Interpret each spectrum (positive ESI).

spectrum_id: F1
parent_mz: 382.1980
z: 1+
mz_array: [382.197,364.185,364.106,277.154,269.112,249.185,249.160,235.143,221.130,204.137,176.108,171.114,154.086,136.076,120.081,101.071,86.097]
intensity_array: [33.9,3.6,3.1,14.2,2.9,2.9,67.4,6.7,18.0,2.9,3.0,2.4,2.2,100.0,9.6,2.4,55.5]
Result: Likely formula C18H27N3O6 ([M+H]+, ion C18H28N3O6+). Retention 0.8 min.
Possible structures for C18H27N3O6 [M+H]+ (probability): Leu-Tyr-Ser, CC(C)CC(N)C(=O)NC(Cc1ccc(O)cc1)C(=O)NC(CO)C(=O)O (30%); Ile-Tyr-Ser, CCC(C)C(N)C(=O)NC(Cc1ccc(O)cc1)C(=O)NC(CO)C(=O)O (4%); not listed (66%)
Peak formulas, by exact mass: 382.197: precursor; 277.154: C15H21N2O3+; 249.160: C14H21N2O2+; 235.143: C13H19N2O2+; 221.130: C12H17N2O2+; 136.076: C8H10NO+; 120.081: C8H10N+; 86.097: C5H12N+

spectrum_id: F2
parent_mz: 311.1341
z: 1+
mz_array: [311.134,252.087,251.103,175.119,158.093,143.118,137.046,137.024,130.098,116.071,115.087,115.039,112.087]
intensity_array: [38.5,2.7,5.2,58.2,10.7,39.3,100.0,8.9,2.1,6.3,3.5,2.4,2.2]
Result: Likely formula C13H18N4O5 ([M+H]+, ion C13H19N4O5+). A better scan would help confirm this. Retention 0.8 min.
Peak formulas, by exact mass: 311.134: precursor; 251.103: C12H15N2O4+ (loss of CH4N2O); 175.119: C6H15N4O2+; 158.093: C6H12N3O2+; 143.118: C7H15N2O+; 137.046: C5H5N4O+; 137.024: C7H5O3+; 116.071: C5H10NO2+

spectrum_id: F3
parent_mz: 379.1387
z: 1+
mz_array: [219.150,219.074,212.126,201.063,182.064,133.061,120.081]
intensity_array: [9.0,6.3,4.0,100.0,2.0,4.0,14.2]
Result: Tentatively 4-acetamidobenzamide, CC(=O)Nc1ccc(C(N)=O)cc1 (C9H10N2O2, [2M+Na]+). Class: Benzene and substituted derivatives. This ion alone may not settle the call. Retention 0.9 min.
Peak formulas, by exact mass: 219.074: C9H12N2NaO3+; 201.063: C9H10N2NaO2+; 133.061: C4H9N2O3+; 120.081: C8H10N+

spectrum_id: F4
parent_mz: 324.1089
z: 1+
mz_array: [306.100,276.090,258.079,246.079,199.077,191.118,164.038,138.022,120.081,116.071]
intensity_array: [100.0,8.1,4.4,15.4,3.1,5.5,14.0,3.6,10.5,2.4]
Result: Low-mass fragments fit 120.081 C8H10N+. Retention 0.7 min.

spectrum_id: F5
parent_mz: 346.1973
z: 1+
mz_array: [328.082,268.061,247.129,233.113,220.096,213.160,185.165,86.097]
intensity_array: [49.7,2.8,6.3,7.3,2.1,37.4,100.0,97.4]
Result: Likely formula C15H27N3O6 ([M+H]+, ion C15H28N3O6+). Class: Polypeptides. Retention 0.7 min.
Possible structures for C15H27N3O6 [M+H]+ (probability): Leu-Val-Asp, CC(C)CC(N)C(=O)NC(C(=O)NC(CC(=O)O)C(=O)O)C(C)C (30%); Ile-Val-Asp, CCC(C)C(N)C(=O)NC(C(=O)NC(CC(=O)O)C(=O)O)C(C)C (10%); not listed (60%)
Peak formulas, by exact mass: 247.129: C10H19N2O5+ (loss of C5H9NO); 233.113: C9H17N2O5+; 213.160: C11H21N2O2+; 185.165: C10H21N2O+; 86.097: C5H12N+

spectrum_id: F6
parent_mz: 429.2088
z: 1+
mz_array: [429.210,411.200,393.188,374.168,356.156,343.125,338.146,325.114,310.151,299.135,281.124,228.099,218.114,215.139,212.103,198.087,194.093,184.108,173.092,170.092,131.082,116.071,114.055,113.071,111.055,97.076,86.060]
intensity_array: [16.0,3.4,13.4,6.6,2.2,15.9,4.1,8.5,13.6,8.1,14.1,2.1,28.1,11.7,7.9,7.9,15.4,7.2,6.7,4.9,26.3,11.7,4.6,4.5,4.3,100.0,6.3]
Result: Losses from the precursor: 2 H2O to 393.188. Low-mass fragments fit 173.092 C7H13N2O3+, 131.082 C5H11N2O2+, 116.071 C5H10NO2+, 97.076 C5H9N2+, 86.060 C4H8NO+. Tentative formulas, best first: C17H29N6O7+ (score 0.33, explains 100%). Retention 0.6 min.

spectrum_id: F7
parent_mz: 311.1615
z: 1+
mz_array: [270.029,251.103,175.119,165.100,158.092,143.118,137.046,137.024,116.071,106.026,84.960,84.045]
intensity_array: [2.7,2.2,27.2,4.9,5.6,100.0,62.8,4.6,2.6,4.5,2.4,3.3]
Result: No annotation. Retention 0.8 min.

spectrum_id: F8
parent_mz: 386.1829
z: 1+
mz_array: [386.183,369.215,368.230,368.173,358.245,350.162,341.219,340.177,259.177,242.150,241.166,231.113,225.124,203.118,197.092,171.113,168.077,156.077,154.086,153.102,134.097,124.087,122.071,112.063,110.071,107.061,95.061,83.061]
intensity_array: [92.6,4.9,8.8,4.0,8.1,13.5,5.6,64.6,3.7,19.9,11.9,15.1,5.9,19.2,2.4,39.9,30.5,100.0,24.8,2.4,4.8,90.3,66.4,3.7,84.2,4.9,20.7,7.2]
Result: Best ion formula, uncertain: C19H24N5O4+. Retention 0.6 min.
Peak formulas, by exact mass: 386.183: precursor; 368.173: C19H22N5O3+ (loss of H2O); 350.162: C19H20N5O2+ (loss of 2 H2O); 340.177: C18H22N5O2+ (loss of CH2O2); 242.150: C11H20N3O3+; 231.113: C13H15N2O2+; 225.124: C11H17N2O3+; 203.118: C12H15N2O+; 171.113: C8H15N2O2+; 168.077: C7H10N3O2+; 156.077: C6H10N3O2+; 154.086: C8H12NO2+; 134.097: C9H12N+; 124.087: C6H10N3+; 122.071: C6H8N3+; 110.071: C5H8N3+; 107.061: C6H7N2+; 95.061: C5H7N2+; 83.061: C4H7N2+

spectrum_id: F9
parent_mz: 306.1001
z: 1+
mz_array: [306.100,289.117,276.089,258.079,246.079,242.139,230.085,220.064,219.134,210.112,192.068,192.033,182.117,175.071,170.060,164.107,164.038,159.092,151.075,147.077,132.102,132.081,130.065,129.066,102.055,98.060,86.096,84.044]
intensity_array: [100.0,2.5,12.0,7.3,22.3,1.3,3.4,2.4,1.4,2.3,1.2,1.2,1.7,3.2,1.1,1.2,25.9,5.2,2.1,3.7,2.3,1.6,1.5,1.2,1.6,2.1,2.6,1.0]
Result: Losses from the precursor: CH2O to 276.089, C2H4O2 to 246.079. Low-mass fragments fit 159.092 C10H11N2+, 132.102 C6H14NO2+, 132.081 C9H10N+, 130.065 C9H8N+, 102.055 C4H8NO2+, 86.096 C5H12N+. Often a marker: 159.092 (tryptophan immonium); isomers are possible. Retention 0.7 min.

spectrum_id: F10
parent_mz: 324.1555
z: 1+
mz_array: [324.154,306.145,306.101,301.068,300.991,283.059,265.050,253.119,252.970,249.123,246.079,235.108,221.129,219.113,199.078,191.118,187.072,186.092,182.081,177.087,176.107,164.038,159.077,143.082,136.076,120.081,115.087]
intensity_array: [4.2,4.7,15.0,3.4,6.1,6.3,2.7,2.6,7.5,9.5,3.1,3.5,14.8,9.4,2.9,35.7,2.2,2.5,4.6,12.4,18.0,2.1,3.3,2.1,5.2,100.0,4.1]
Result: Tentative formulas, best first: C15H22N3O5+ (score 0.88, explains 73%). Top candidate: [M+H]+ of C15H21N3O5. Assuming C15H22N3O5+: fragment formulas: 306.145 C15H20N3O4+, 249.123 C13H17N2O3+, 221.129 C12H17N2O2+, 219.113 C12H15N2O2+, 191.118 C11H15N2O+, 182.081 C9H12NO3+, 177.087 C6H13N2O4+, 176.107 C11H14NO+, 136.076 C8H10NO+, 120.081 C8H10N+, 115.087 C5H11N2O+. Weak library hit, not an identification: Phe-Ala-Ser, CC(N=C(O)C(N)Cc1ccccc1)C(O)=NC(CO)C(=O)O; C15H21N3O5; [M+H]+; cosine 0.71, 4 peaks. Retention 0.6 min.

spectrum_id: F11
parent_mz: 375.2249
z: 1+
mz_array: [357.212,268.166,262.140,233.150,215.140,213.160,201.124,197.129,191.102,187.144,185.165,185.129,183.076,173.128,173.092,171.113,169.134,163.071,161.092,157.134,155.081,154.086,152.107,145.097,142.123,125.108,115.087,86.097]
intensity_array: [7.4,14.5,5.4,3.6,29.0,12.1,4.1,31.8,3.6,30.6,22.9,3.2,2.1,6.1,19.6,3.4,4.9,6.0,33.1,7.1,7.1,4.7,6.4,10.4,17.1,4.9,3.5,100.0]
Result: Likely formula C16H30N4O6 ([M+H]+, ion C16H31N4O6+). Retention 0.6 min.
Possible structures for C16H30N4O6 [M+H]+ (probability): CCC(C)C(N)C(=O)NC(C(=O)NC(C)C(=O)NC(C)C(=O)O)C(C)O (in silico) (5%); CCC(C)C(NC(=O)C(N)C(C)O)C(=O)NC(C)C(=O)NC(C)C(=O)O (in silico) (5%); not listed (90%)
Peak formulas, by exact mass: 357.212: C16H29N4O5+ (loss of H2O); 268.166: C13H22N3O3+; 262.140: C10H20N3O5+; 215.140: C10H19N2O3+; 213.160: C11H21N2O2+; 201.124: C9H17N2O3+; 197.129: C10H17N2O2+; 187.144: C9H19N2O2+; 185.165: C10H21N2O+; 173.128: C8H17N2O2+; 173.092: C7H13N2O3+; 169.134: C9H17N2O+; 163.071: C5H11N2O4+; 161.092: C6H13N2O3+; 157.134: C8H17N2O+; 155.081: C7H11N2O2+; 154.086: C8H12NO2+; 152.107: C9H14NO+; 145.097: C6H13N2O2+; 142.123: C8H16NO+; 125.108: C7H13N2+; 86.097: C5H12N+

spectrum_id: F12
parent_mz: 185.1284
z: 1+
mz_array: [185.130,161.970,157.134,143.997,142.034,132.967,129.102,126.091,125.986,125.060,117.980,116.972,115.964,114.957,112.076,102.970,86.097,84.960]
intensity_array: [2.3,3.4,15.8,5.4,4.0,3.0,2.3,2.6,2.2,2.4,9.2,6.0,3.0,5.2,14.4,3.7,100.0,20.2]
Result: Likely formula C9H16N2O2 ([M+H]+, ion C9H17N2O2+). A better scan would help confirm this. Retention 0.6 min.
Peak formulas, by exact mass: 185.130: precursor; 157.134: C8H17N2O+ (loss of CO); 112.076: C6H10NO+ (loss of C3H7NO); 86.097: C5H12N+ (loss of C4H5NO2)

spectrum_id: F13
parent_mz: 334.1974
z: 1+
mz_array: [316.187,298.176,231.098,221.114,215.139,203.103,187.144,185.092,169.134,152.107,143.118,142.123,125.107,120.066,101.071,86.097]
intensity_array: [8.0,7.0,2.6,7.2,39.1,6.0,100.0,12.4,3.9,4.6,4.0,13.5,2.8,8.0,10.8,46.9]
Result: Tentatively Thr-Thr-Ile, CCC(C)C(NC(=O)C(NC(=O)C(N)C(C)O)C(C)O)C(=O)O or a related isomer (C14H27N3O6, [M+H]+). Class: Polypeptides. Retention 0.6 min.
Peak formulas, by exact mass: 316.187: C14H26N3O5+ (loss of H2O); 298.176: C14H24N3O4+ (loss of 2 H2O); 221.114: C8H17N2O5+; 215.139: C10H19N2O3+; 203.103: C8H15N2O4+; 187.144: C9H19N2O2+; 185.092: C8H13N2O3+; 152.107: C9H14NO+; 143.118: C7H15N2O+; 142.123: C8H16NO+; 120.066: C4H10NO3+; 101.071: C4H9N2O+; 86.097: C5H12N+

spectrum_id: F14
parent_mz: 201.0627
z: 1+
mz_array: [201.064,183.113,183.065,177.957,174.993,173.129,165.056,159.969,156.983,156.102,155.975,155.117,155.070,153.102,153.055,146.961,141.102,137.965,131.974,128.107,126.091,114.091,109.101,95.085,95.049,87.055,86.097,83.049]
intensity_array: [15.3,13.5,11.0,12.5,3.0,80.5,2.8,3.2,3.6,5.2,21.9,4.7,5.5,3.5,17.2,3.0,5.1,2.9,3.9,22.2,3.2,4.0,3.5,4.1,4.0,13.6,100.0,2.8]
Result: Ion formula C9H10N2NaO2+; adduct and structure open. This ion alone may not settle the call. Some main peaks are unassigned, so the spectrum may be mixed. Retention 0.8 min.

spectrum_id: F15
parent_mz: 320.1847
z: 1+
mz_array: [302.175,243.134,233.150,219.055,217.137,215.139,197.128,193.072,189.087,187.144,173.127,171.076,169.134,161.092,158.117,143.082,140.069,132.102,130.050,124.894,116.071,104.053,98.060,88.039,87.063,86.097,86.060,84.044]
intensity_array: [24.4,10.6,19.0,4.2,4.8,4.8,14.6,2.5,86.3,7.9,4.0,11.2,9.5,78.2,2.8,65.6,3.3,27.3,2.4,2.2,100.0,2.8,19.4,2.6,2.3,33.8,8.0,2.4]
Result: Losses from the precursor: H2O to 302.175. Low-mass fragments fit 143.082 C6H11N2O2+, 132.102 C6H14NO2+, 116.071 C5H10NO2+, 98.060 C5H8NO+, 86.097 C5H12N+, 86.060 C4H8NO+. Often a marker: 86.097 (leucine or isoleucine immonium); isomers are possible. Retention 0.8 min.

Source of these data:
Source: Amycolatopsis
Mass spectrometer: Q-Exactive
Study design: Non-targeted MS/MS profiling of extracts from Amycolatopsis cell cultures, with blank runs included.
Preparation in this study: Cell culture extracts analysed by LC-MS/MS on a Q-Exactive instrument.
Method: Q-Exactive LC-MS/MS
Material: cell culture extract
Title: Amycolatopsis Extracts
Tags: Amycolatopsis, LC-MS/MS, extracts
